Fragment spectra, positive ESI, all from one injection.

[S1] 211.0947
77.0401 7 C6H5+ phenyl
95.0497 12 C6H7O+
105.0337 100 C7H5O+ benzoyl
106.0366 7
111.0328 5
126.0545 16
135.0873 5
147.0333 5
149.0604 56 C9H9O2+ (loss of C2H6O2)
150.0606 5
195.1107 7
209.1297 7
-> [M+H]+ of C11H14O4, probably 2-(2-Hydroxyethoxy)ethyl benzoate, O=C(OCCOCCO)c1ccccc1. Class: Benzene and substituted derivatives. Elutes at 0.5 min.
Ranked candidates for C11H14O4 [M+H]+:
2-(2-Hydroxyethoxy)ethyl benzoate, O=C(OCCOCCO)c1ccccc1, p=0.73
something else, p=0.27

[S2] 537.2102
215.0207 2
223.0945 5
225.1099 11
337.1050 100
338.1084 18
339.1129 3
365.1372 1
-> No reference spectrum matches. Formula candidates: C25H33N2O11+ (score 0.08, explains 100%). Elutes at 1.7 min.

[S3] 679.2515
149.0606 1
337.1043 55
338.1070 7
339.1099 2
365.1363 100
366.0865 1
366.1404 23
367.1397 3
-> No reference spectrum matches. Formula candidates: C29H43O18+ (score 0.10, explains 100%). Elutes at 0.8 min.

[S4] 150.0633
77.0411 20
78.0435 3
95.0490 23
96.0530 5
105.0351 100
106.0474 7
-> Composition C9H9O2+; not identified further. The selected precursor is its M+1 isotope peak. Elutes at 1.6 min.

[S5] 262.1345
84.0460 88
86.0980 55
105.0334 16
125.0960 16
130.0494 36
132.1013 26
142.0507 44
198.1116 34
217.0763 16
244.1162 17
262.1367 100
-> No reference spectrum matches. Formula: undetermined. Precursor loses C2H7N to 217.0763. Fragments with one fitting formula: 86.0980 C5H12N+, 84.0460 C4H6NO+. Elutes at 1.1 min.

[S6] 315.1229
105.0340 36 C7H5O+ benzoyl
106.0371 2
149.0595 100 C9H9O2+
150.0630 11
151.0657 1
-> [M+H]+ of C18H18O5, probably Diethylene glycol dibenzoate, O=C(OCCOCCOC(=O)c1ccccc1)c1ccccc1. This scan alone may not settle the call. Elutes at 0.6 min.
Ranked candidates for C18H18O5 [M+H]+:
Diethylene glycol dibenzoate, O=C(OCCOCCOC(=O)c1ccccc1)c1ccccc1, p=0.82
something else, p=0.18

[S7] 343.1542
105.0339 100 C7H5O+
106.0379 10
149.0597 7 C9H9O2+
157.0843 16
163.0477 4
163.0754 90 C10H11O2+
164.0779 8
191.0579 9
197.0110 3
207.0271 3
207.0541 3
209.0716 6
211.0261 3
211.0925 6
-> Likely formula C20H22O5 ([M+H]+, ion C20H23O5+). This scan alone may not settle the call. Elutes at 0.7 min.
Ranked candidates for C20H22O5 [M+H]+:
Di(propylene glycol) dibenzoate, CC(COCC(C)OC(=O)c1ccccc1)OC(=O)c1ccccc1, p=0.23
3-(3-benzoyloxypropoxy)propyl benzoate, O=C(OCCCOCCCOC(=O)c1ccccc1)c1ccccc1, p=0.07
2-(2-benzoyloxypropoxy)propyl benzoate, CC(COC(=O)c1ccccc1)OCC(C)OC(=O)c1ccccc1, p=0.03
something else, p=0.67

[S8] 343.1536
105.0340 66 C7H5O+
106.0375 5
163.0229 2
163.0753 67 C10H11O2+
164.0783 5
165.0883 4
181.0846 27 C10H13O3+
182.0848 2
183.0686 5
183.0992 100
184.1033 12
217.0753 2
-> Best ion formula, uncertain: C20H23O5+. Elutes at 1.1 min.

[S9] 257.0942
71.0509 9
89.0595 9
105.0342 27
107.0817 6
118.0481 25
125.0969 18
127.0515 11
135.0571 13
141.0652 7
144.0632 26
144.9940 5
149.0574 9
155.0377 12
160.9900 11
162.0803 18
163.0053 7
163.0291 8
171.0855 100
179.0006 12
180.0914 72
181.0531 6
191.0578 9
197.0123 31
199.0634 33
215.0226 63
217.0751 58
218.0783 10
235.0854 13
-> Reads as metal adduct ion. Elutes at 1.0 min.

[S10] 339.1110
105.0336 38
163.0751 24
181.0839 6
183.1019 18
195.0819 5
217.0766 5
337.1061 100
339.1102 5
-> [M+Na]+ of C18H18O5; best candidate, uncertain: Diethylene glycol dibenzoate, O=C(OCCOCCOC(=O)c1ccccc1)c1ccccc1. The selected precursor is its M+2 isotope peak. Elutes at 1.3 min.

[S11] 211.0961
77.0419 8
95.0488 13 C6H7O+
105.0341 100 C7H5O+
106.0387 7
149.0604 49 C9H9O2+ (loss of C2H6O2)
-> [M+H]+ of C11H14O4; best candidate, uncertain: 2-(2-Hydroxyethoxy)ethyl benzoate, O=C(OCCOCCO)c1ccccc1. Class: Benzene and substituted derivatives. Elutes at 1.2 min.
Ranked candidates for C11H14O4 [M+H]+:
2-(2-Hydroxyethoxy)ethyl benzoate, O=C(OCCOCCO)c1ccccc1, p=0.55
something else, p=0.45

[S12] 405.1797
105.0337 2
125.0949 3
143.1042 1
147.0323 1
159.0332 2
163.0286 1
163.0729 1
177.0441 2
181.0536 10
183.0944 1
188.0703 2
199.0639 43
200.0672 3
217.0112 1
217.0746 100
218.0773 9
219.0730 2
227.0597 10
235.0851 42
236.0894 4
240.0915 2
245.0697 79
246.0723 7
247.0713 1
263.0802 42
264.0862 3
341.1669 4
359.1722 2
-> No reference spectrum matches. Formula candidates: C19H25N4O6+ (score 0.14, explains 97%). Elutes at 1.0 min.

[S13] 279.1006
84.0456 42 C4H6NO+
86.0987 10
87.0313 18
88.0387 6 C3H6NO2+
98.0965 6 C6H12N+
102.0556 8 C4H8NO2+
103.0399 11 C4H7O3+
104.0535 28 C4H10NS+
122.0611 10 C7H8NO+
128.1052 15
130.0505 12 C5H8NO3+
131.0160 9 C5H7O2S+
131.0705 5 C6H11O3+
133.0323 53 C5H9O2S+
140.1070 19 C8H14NO+
145.0734 46
150.0573 19 C5H12NO2S+
156.1019 23 C8H14NO2+
168.0654 25 C8H10NO3+
196.1317 16
197.1359 5
214.1439 100
215.1461 10
216.0687 6 C9H14NO3S+ (loss of CH5NO2)
224.1272 5
242.1382 40
243.1370 6
260.1490 19
-> Composition C10H19N2O5S+; not identified further. Class: Carboxylic acids and derivatives. Elutes at 0.5 min.

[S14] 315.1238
85.0669 1
95.0517 1
99.0443 2
105.0343 38 C7H5O+
106.0372 3
115.0388 3
144.0655 1
149.0600 100 C9H9O2+
150.0630 8
151.0639 1
159.0660 6 C7H11O4+
176.0914 3
216.1228 14
217.1267 1
-> [M+H]+ of C18H18O5; best candidate, uncertain: Diethylene glycol dibenzoate, O=C(OCCOCCOC(=O)c1ccccc1)c1ccccc1. Elutes at 1.6 min.
Ranked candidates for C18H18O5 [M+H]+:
Diethylene glycol dibenzoate, O=C(OCCOCCOC(=O)c1ccccc1)c1ccccc1, p=0.55
something else, p=0.45

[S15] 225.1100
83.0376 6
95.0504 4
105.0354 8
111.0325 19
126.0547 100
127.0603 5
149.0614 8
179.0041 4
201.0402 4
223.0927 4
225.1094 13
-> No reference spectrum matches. Formula: undetermined. Elutes at 1.5 min.

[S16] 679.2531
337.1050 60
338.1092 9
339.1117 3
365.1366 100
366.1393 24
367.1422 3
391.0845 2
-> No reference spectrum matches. Formula candidates: C40H39O10+ (score 0.13, explains 100%). Elutes at 1.3 min.

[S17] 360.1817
105.0334 76 C7H5O+
106.0389 11
123.0424 6
163.0312 4
163.0754 100 C10H11O2+
164.0810 17
-> [M+NH4]+ of C20H22O5; best candidate, uncertain: Di(propylene glycol) dibenzoate, CC(COCC(C)OC(=O)c1ccccc1)OC(=O)c1ccccc1. Class: Benzene and substituted derivatives. Elutes at 0.6 min.
Ranked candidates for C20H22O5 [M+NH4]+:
Di(propylene glycol) dibenzoate, CC(COCC(C)OC(=O)c1ccccc1)OC(=O)c1ccccc1, p=0.63
2-(2-benzoyloxypropoxy)propyl benzoate, CC(COC(=O)c1ccccc1)OCC(C)OC(=O)c1ccccc1, p=0.14
2-(1-benzoyloxypropan-2-yloxy)propyl benzoate, CC(COC(=O)c1ccccc1)OC(C)COC(=O)c1ccccc1, p=0.06
3-(3-benzoyloxypropoxy)propyl benzoate, O=C(OCCCOCCCOC(=O)c1ccccc1)c1ccccc1, p=0.04
something else, p=0.13

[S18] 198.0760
83.0388 9
111.0317 22
122.0598 8 C7H8NO+ (loss of C2H4O3)
126.0550 100 C6H8NO2+ (loss of C3H4O2)
128.0350 6 C5H6NO3+ (loss of C4H6O)
136.0395 6 C7H6NO2+ (loss of C2H6O2)
138.0517 6
151.0419 8
152.0714 18 C8H10NO2+ (loss of CH2O2)
165.0394 7
198.0748 47 precursor
-> Best ion formula, uncertain: C9H12NO4+. Elutes at 0.4 min.

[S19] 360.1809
105.0333 74 C7H5O+
106.0387 5
163.0750 100 C10H11O2+
164.0791 12
199.0617 6 C9H11O5+
217.0722 5
-> [M+NH4]+ of C20H22O5; best candidate, uncertain: Di(propylene glycol) dibenzoate, CC(COCC(C)OC(=O)c1ccccc1)OC(=O)c1ccccc1. Class: Benzene and substituted derivatives. Elutes at 1.2 min.
Ranked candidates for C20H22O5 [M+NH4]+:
Di(propylene glycol) dibenzoate, CC(COCC(C)OC(=O)c1ccccc1)OC(=O)c1ccccc1, p=0.63
2-(2-benzoyloxypropoxy)propyl benzoate, CC(COC(=O)c1ccccc1)OCC(C)OC(=O)c1ccccc1, p=0.14
2-(1-benzoyloxypropan-2-yloxy)propyl benzoate, CC(COC(=O)c1ccccc1)OC(C)COC(=O)c1ccccc1, p=0.06
3-(3-benzoyloxypropoxy)propyl benzoate, O=C(OCCCOCCCOC(=O)c1ccccc1)c1ccccc1, p=0.04
something else, p=0.13

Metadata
Organism or sample type: Homo sapiens
Mass spectrometer: maXis
Preparation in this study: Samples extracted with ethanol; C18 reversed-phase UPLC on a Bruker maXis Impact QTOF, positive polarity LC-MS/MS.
Clinical group: healthy late preterm infant
Material: feces
Method: C18 RP-UPLC maXis Impact positive mode
